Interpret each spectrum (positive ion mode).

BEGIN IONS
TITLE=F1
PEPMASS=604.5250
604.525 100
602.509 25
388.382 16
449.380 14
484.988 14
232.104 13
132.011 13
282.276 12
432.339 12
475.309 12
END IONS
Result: Composition C36H71NNaO4+; not identified further. Another ion of the same compound would help confirm this. It comes off at 634 s.

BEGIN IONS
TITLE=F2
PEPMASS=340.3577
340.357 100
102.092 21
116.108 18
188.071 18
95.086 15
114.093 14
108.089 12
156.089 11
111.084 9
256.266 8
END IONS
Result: Best ion formula, uncertain: C22H46NO+. It comes off at 640 s.

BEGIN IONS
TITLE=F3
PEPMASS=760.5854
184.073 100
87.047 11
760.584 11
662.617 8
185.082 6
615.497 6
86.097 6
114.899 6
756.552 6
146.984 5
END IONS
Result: Likely the lipid PC 34:1 (C42H82NO8P, [M+H]+). It comes off at 645 s.
Peak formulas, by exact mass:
m/z 86.097 C5H12N+
m/z 146.984 C4H4O4P+
m/z 184.073 C5H15NO4P+
m/z 185.082 C9H13O4+
m/z 615.497 C39H67O5+
m/z 760.584 C42H83NO8P+ precursor

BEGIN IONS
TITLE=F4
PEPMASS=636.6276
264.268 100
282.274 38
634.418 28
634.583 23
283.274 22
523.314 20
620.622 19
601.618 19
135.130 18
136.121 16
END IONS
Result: Tentatively the lipid Cer 41:1;O2 (C41H81NO3, [M+H]+). Much of the strong signal is not assigned to this ion. It comes off at 651 s.

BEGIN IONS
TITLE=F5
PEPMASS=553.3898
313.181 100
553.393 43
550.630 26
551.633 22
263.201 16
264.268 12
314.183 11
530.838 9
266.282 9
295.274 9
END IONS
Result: Best ion formula, uncertain: C30H58NaO5S+. This scan alone may not settle the call. It comes off at 652 s.
Peak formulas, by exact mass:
m/z 263.201 C17H27O2+
m/z 553.393 C30H58NaO5S+ precursor
Possible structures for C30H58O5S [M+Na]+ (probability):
Didodecyl 3,3'-sulphinylbispropionate, CCCCCCCCCCCCOC(=O)CC[S+]([O-])CCC(=O)OCCCCCCCCCCCC 24%
not listed 76%

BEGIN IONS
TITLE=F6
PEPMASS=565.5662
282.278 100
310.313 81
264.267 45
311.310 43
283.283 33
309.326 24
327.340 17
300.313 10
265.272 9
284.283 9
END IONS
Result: Tentatively N-[2-(hexadecanoylamino)ethyl]octadecanamide, CCCCCCCCCCCCCCCCCC(=O)NCCNC(=O)CCCCCCCCCCCCCCC or a related isomer (C36H72N2O2, [M+H]+). This scan alone may not settle the call. It comes off at 653 s.
Peak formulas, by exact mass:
m/z 264.267 C18H34N+
m/z 282.278 C18H36NO+
m/z 309.326 C20H41N2+
m/z 310.313 C20H40NO+
Possible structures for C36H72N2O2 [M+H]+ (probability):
N-[2-(hexadecanoylamino)ethyl]octadecanamide, CCCCCCCCCCCCCCCCCC(=O)NCCNC(=O)CCCCCCCCCCCCCCC 69%
not listed 31%

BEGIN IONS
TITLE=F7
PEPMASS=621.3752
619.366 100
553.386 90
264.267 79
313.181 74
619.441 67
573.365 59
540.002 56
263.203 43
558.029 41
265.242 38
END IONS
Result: Formula: undetermined. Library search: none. It comes off at 657 s.

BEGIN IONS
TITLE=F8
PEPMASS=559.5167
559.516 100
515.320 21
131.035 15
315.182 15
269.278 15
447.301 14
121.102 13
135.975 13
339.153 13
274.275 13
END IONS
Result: Best ion formula, uncertain: C34H68N2NaO2+. Another ion of the same compound would help confirm this. It comes off at 661 s.

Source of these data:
Source given for the study: Homo sapiens
MS platform: maXis
Preparation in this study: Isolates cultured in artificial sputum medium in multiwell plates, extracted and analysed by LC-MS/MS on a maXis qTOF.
Material: culture
Medium: artificial sputum medium
Dataset: CF Strains ASM Media
Tags: Cystic Fibrosis, isolates, pathogen
